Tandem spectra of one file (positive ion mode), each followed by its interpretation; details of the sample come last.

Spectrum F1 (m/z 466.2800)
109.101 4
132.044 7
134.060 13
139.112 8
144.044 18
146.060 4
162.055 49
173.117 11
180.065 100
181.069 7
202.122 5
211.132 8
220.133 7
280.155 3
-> Ion C25H40NO7+, likely [M+H]+ of C25H39NO7; structure open. RT = 5.7 min.
Peak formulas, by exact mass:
220.133 C13H18NO2+
211.132 C12H19O3+
202.122 C13H16NO+
180.065 C9H10NO3+
173.117 C9H17O3+
162.055 C9H8NO2+
146.060 C9H8NO+
144.044 C9H6NO+
139.112 C9H15O+
134.060 C8H8NO+
132.044 C8H6NO+

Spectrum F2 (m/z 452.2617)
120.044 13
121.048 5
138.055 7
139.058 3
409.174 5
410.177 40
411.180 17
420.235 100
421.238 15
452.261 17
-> Best ion formula, uncertain: C22H39NNaO7+. RT = 5.7 min.
Peak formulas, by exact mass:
452.261 C22H39NNaO7+ precursor
420.235 C21H35NNaO6+ loss of CH4O
138.055 C7H8NO2+
120.044 C7H6NO+

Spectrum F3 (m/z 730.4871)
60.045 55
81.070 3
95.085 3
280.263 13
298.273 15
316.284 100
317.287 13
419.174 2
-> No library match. Ranked ion formulas (unconfirmed): C42H68NO9+ (84% of fragment height). The first would be C42H67NO9 as [M+H]+. Under C42H68NO9+: fragment formulas: 316.284 C18H38NO3+, 298.273 C18H36NO2+, 280.263 C18H34NO+, 60.045 C2H6NO+. RT = 5.7 min

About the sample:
Organism or sample type: Alternaria
Acquired on: Q Exactive
This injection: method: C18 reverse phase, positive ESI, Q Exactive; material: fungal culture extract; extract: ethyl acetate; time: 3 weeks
Project: Chemical and Genetic Fungal Diversity
